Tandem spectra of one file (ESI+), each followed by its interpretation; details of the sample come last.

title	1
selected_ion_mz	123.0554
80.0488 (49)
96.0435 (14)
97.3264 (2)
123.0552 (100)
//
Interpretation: [M+H]+ of C6H6N2O; a weak lead is Nicotinamide, NC(=O)c1cccnc1 or something close to it. Likely class: Pyridines and derivatives. RT = 81 s.
Possible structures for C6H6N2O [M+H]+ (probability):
  Nicotinamide, NC(=O)c1cccnc1, p=0.44
  Isonicotinamide, NC(=O)c1ccncc1, p=0.08
  none of these, p=0.48
Assigned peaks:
  80.0488 C5H6N+ loss of HNCO
  96.0435 C5H6NO+ loss of HCN
  123.0552 precursor

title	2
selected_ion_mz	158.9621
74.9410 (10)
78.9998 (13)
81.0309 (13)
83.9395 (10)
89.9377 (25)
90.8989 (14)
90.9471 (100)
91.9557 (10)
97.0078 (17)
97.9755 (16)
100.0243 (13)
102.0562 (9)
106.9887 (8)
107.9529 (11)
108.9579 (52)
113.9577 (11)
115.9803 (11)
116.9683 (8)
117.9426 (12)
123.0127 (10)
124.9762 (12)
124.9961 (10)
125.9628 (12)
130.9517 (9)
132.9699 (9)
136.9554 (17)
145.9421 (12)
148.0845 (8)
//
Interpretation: Reads as inorganic or metal-containing ion. A better scan would help confirm this. RT = 80 s

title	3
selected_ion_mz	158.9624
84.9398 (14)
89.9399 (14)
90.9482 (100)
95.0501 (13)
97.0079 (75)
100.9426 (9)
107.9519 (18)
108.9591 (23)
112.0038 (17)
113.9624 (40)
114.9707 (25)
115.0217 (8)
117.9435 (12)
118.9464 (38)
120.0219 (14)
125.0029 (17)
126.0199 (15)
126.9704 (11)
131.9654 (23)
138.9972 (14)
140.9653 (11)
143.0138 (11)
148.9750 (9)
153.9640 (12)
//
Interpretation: Reads as inorganic or metal-containing ion. A better scan would help confirm this. RT = 48 s

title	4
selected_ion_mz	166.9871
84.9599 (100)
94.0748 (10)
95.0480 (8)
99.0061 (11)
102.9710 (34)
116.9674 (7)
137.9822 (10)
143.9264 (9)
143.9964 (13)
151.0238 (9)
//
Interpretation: Reads as inorganic or metal-containing ion. RT = 101 s

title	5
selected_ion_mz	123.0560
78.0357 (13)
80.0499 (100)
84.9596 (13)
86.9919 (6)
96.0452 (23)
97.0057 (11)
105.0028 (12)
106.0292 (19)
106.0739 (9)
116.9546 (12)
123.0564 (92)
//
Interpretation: [M+H]+ of C6H6N2O, probably Nicotinamide, NC(=O)c1cccnc1. Likely class: Pyridines and derivatives. A better scan would help confirm this. RT = 68 s.
Possible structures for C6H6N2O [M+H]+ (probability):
  Nicotinamide, NC(=O)c1cccnc1, p=0.84
  none of these, p=0.16
Assigned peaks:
  80.0499 C5H6N+ loss of HNCO
  96.0452 C5H6NO+ loss of HCN
  106.0292 C6H4NO+ loss of NH3
  123.0564 precursor

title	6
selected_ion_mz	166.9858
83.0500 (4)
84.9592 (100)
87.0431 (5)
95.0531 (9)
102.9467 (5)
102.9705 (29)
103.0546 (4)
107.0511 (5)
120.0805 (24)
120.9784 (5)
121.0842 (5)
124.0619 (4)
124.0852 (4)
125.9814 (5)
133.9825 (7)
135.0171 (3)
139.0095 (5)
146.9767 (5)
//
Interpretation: Reads as inorganic or metal-containing ion. A better scan would help confirm this. RT = 70 s

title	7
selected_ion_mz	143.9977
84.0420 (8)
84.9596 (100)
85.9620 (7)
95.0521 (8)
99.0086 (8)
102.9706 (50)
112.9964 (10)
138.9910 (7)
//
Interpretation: Reads as inorganic or metal-containing ion. RT = 76 s

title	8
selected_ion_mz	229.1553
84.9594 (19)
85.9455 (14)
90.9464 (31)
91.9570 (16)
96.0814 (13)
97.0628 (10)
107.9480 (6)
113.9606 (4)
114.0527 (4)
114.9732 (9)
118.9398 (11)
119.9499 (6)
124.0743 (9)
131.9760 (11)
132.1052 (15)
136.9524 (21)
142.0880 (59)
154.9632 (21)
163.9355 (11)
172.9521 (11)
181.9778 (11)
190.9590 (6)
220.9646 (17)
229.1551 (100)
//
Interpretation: Ion formula probably C11H21N2O3+. A better scan would help confirm this. Some main peaks are unassigned, so the spectrum may be mixed. RT = 51 s

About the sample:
Organism or sample type: Mus musculus
Acquired on: maXis
Study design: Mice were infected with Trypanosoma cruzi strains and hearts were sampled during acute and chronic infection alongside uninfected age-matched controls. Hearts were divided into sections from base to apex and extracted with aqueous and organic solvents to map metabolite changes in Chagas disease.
Health: uninfected control
Material: heart tissue
Dataset: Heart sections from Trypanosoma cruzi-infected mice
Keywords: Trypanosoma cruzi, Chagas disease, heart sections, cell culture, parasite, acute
